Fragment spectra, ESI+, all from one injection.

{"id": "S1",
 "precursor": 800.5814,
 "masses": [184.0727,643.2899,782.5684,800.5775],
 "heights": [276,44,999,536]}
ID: A weak lead: PC 36:3;O, C44H82NO9P, [M+H]+. It comes off at 279 s.
Assigned peaks: 800.5775 = C44H83NO9P+ precursor; 782.5684 = C44H81NO8P+ (loss of H2O); 184.0727 = C5H15NO4P+

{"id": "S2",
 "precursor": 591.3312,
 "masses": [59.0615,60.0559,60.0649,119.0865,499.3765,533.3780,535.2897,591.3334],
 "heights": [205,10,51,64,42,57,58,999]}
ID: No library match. No formula scored well. Fragments with one fitting formula: 119.0865 C9H11+, 59.0615 C2H7N2+. It comes off at 171 s.

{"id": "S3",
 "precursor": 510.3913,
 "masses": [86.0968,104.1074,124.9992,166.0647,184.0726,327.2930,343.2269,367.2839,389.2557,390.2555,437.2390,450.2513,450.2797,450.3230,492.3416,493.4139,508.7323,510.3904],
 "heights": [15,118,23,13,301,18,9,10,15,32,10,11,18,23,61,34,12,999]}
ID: A weak lead: LPC O-18:0, C26H56NO6P, [M+H]+. It comes off at 195 s.
Assigned peaks: 510.3904 = C26H57NO6P+ precursor; 184.0726 = C5H15NO4P+; 124.9992 = C2H6O4P+; 104.1074 = C5H14NO+; 86.0968 = C5H12N+

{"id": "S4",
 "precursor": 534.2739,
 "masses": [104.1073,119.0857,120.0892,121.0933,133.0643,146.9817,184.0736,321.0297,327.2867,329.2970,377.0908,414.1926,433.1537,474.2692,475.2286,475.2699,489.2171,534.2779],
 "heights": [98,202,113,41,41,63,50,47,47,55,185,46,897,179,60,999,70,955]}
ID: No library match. No formula scored well. Fragments with one fitting formula: 119.0857 C9H11+, 104.1073 C5H14NO+. It comes off at 126 s.

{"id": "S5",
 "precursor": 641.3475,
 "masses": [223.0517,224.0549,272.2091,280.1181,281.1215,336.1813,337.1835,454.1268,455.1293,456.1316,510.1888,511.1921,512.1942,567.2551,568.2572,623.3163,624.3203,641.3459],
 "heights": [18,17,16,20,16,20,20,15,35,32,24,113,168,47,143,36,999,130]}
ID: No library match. Candidate ion formulas, none certain: C41H45N4O3+, score 0.34. Mass differences fit NH3 to 624.3203. It comes off at 281 s.

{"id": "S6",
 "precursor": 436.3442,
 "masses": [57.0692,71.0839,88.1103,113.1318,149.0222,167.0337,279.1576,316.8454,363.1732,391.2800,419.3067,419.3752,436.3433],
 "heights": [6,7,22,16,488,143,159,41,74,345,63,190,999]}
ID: Composition C26H46NO4+; not identified further. This scan alone may not settle the call. It comes off at 226 s.

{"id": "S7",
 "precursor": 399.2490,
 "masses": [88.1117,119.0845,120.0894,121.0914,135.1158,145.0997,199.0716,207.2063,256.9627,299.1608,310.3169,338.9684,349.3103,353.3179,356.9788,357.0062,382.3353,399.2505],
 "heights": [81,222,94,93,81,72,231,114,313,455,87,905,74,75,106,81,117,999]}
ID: Ion formula probably C18H40O7P+. It comes off at 181 s.

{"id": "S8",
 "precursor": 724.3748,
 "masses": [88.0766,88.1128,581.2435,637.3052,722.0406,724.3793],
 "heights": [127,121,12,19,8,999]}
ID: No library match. Candidate ion formulas, none certain: C33H58NO16+, score 0.27. Fragments with one fitting formula: 88.1128 C5H14N+, 88.0766 C4H10NO+. It comes off at 155 s.

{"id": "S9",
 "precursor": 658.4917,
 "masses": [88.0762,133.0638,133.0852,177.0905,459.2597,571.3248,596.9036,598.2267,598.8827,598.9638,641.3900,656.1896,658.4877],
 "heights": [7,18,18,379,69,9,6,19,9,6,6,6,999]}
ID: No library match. Candidate ion formulas, none certain: C36H68NO9+, score 0.25. It comes off at 227 s.

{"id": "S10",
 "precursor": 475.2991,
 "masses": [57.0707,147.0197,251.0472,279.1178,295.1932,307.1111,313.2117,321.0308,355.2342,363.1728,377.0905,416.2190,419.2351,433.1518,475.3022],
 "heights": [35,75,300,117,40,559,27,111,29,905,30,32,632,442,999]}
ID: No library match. Candidate ion formulas, none certain: C27H43N2O3S+, score 0.16. Mass differences fit C4H8 to 419.2351. It comes off at 119 s.

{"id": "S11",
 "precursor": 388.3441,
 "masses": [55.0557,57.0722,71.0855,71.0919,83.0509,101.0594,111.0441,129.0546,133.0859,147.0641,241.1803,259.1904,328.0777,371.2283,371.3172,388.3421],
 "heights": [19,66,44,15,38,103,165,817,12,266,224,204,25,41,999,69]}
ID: [M+NH4]+ of C22H42O4, probably Di(2-ethylhexyl) adipate, CCCCC(CC)COC(=O)CCCCC(=O)OCC(CC)CCCC. Likely class: Fatty Acyls. It comes off at 249 s.
Assigned peaks: 388.3421 = C22H46NO4+ precursor; 371.3172 = C22H43O4+ (loss of NH3); 259.1904 = C14H27O4+ (*OC(=O)CCCCC(=O)OCC(CC)CCCC); 129.0546 = C6H9O3+; 111.0441 = C6H7O2+; 101.0594 = C5H9O2+; 71.0855 = C5H11+
Candidates for C22H42O4 [M+NH4]+, with the chance of each: 85% Di(2-ethylhexyl) adipate, CCCCC(CC)COC(=O)CCCCC(=O)OCC(CC)CCCC; 7% Dioctyl adipate, CCCCCCCCOC(=O)CCCCC(=O)OCCCCCCCC; 8% other

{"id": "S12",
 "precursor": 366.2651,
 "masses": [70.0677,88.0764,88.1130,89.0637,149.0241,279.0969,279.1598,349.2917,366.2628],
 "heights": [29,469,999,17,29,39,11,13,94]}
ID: Ion formula probably C21H36NO4+. It comes off at 175 s.
Assigned peaks: 366.2628 = C21H36NO4+ precursor; 88.1130 = C5H14N+; 88.0764 = C4H10NO+

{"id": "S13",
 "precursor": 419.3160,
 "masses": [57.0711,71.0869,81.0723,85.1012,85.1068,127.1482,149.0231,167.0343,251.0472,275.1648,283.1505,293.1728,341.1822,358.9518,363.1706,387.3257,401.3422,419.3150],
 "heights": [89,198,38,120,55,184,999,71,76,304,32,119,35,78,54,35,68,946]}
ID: Likely formula C26H42O4 ([M+H]+, ion C26H43O4+). Likely class: Benzene and substituted derivatives. This scan alone may not settle the call. It comes off at 268 s.
Assigned peaks: 419.3150 = C26H43O4+ precursor; 275.1648 = C17H23O3+; 167.0343 = C8H7O4+; 149.0231 = C8H5O3+; 127.1482 = C9H19+; 85.1012 = C6H13+; 57.0711 = C4H9+
Candidates for C26H42O4 [M+H]+, with the chance of each: 10% Diisononyl phthalate, CC(C)CCCCCCOC(=O)c1ccccc1C(=O)OCCCCCCC(C)C; 7% Bis(3,5,5-trimethylhexyl) phthalate, CC(CCOC(=O)c1ccccc1C(=O)OCCC(C)CC(C)(C)C)CC(C)(C)C; 6% bis(4,6-dimethylheptyl) benzene-1,2-dicarboxylate, CC(C)CC(C)CCCOC(=O)c1ccccc1C(=O)OCCCC(C)CC(C)C; 4% bis(4,5,5-trimethylhexyl) benzene-1,2-dicarboxylate, CC(CCCOC(=O)c1ccccc1C(=O)OCCCC(C)C(C)(C)C)C(C)(C)C; 73% other

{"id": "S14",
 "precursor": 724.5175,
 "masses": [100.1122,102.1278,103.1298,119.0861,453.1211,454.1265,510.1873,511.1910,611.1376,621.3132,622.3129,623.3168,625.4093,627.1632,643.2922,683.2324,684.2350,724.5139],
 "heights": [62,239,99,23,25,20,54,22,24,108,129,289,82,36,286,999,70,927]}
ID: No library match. No formula scored well. Fragments with one fitting formula: 102.1278 C6H16N+, 100.1122 C6H14N+. It comes off at 278 s.

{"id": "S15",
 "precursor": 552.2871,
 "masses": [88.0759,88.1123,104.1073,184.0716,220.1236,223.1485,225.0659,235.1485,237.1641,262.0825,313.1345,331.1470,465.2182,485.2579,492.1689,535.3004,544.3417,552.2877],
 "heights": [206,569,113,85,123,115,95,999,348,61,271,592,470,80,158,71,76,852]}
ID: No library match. No formula scored well. Fragments with one fitting formula: 104.1073 C5H14NO+, 88.1123 C5H14N+, 88.0759 C4H10NO+. It comes off at 115 s.

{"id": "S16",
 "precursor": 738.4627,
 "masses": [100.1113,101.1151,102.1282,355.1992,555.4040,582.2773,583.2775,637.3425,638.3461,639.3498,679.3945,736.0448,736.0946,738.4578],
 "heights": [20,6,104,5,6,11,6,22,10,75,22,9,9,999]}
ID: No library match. Candidate ion formulas, none certain: C36H68NO14+, score 0.22. Fragments with one fitting formula: 102.1282 C6H16N+, 100.1113 C6H14N+. It comes off at 206 s.

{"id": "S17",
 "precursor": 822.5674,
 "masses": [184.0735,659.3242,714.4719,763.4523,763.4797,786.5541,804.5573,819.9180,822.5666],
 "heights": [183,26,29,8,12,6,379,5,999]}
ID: Probably PC 38:6;O, C46H80NO9P, as [M+H]+. It comes off at 198 s.
Assigned peaks: 822.5666 = C46H81NO9P+ precursor; 804.5573 = C46H79NO8P+ (loss of H2O); 714.4719 = C38H69NO9P+; 184.0735 = C5H15NO4P+

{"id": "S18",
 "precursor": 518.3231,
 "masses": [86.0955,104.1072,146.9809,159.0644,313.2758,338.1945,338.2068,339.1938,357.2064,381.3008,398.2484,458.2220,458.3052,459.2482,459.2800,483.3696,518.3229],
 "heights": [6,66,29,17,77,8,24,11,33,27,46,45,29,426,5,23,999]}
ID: Probably LPC 16:0, C24H50NO7P, as [M+Na]+. It comes off at 192 s.
Assigned peaks: 518.3229 = C24H50NNaO7P+ precursor; 459.2482 = C21H41NaO7P+ (loss of C3H9N); 458.3052 = C24H45NO5P+ (loss of H5NaO2); 398.2484 = C21H37NO4P+; 357.2064 = C15H34O7P+; 313.2758 = C19H37O3+; 146.9809 = C2H5NaO4P+; 104.1072 = C5H14NO+

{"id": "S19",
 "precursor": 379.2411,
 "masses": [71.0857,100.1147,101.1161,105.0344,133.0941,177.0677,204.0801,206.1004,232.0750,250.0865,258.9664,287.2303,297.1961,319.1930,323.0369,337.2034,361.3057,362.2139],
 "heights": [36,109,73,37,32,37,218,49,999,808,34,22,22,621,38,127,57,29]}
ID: C24H27NO2, seen as [M+NH4]+; assigned to Octocrylene, CCCCC(CC)COC(=O)C(C#N)=C(c1ccccc1)c1ccccc1. Likely class: Benzene and substituted derivatives. It comes off at 127 s.
Assigned peaks: 337.2034 = C22H27NO2+•; 319.1930 = C22H25NO+•; 250.0865 = C16H12NO2+ (*OC(=O)C(C#N)=C(c1ccccc1)c1ccccc1); 204.0801 = C15H10N+ (*C(C#N)=C(c1ccccc1)c1ccccc1)
Candidates for C24H27NO2 [M+NH4]+, with the chance of each: 90% Octocrylene, CCCCC(CC)COC(=O)C(C#N)=C(c1ccccc1)c1ccccc1; 10% other

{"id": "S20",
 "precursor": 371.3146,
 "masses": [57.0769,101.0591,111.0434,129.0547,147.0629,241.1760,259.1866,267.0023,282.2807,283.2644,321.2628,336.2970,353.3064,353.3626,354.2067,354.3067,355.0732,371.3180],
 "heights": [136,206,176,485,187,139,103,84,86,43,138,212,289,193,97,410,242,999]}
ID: Composition C22H43O4+; not identified further. It comes off at 129 s.

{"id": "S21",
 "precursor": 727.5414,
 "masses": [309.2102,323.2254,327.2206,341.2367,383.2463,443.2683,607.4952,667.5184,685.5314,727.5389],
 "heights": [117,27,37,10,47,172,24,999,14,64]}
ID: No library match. Candidate ion formulas, none certain: C38H81O8P2+, score 0.18; C40H76N2O7P+, score 0.08. Mass differences fit C2H4O2 to 667.5184. It comes off at 192 s.

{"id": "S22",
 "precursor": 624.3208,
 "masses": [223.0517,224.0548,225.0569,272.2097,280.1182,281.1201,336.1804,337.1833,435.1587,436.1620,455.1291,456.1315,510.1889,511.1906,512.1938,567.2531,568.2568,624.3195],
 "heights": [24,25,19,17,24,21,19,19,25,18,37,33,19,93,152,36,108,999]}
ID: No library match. Candidate ion formulas, none certain: C32H50NO9S+, score 0.09. Mass differences fit C4H8 to 568.2568. It comes off at 282 s.

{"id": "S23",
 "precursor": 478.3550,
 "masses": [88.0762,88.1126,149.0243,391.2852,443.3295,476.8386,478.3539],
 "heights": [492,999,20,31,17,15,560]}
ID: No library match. Candidate ion formulas, none certain: C28H48NO5+, score 0.33. Fragments with one fitting formula: 88.1126 C5H14N+, 88.0762 C4H10NO+. It comes off at 168 s.

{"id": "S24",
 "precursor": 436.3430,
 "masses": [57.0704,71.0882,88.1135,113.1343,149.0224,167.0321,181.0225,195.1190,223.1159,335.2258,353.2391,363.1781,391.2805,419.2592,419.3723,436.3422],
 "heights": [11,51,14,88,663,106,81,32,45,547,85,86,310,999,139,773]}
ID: Ion formula probably C26H46NO4+. It comes off at 170 s.

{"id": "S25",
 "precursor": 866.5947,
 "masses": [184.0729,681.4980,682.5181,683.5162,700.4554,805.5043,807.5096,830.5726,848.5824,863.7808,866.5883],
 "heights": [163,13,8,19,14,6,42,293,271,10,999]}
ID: A weak lead: PC 40:6;O2, C48H84NO10P, [M+H]+. It comes off at 251 s.
Assigned peaks: 866.5883 = C48H85NO10P+ precursor; 848.5824 = C48H83NO9P+ (loss of H2O); 830.5726 = C48H81NO8P+ (loss of 2 H2O); 700.4554 = C37H67NO9P+; 683.5162 = C43H72O4P+; 184.0729 = C5H15NO4P+

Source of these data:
Source: Ovis aries
Dose: low
Treatment: gestational BPA
Material: plasma
Project: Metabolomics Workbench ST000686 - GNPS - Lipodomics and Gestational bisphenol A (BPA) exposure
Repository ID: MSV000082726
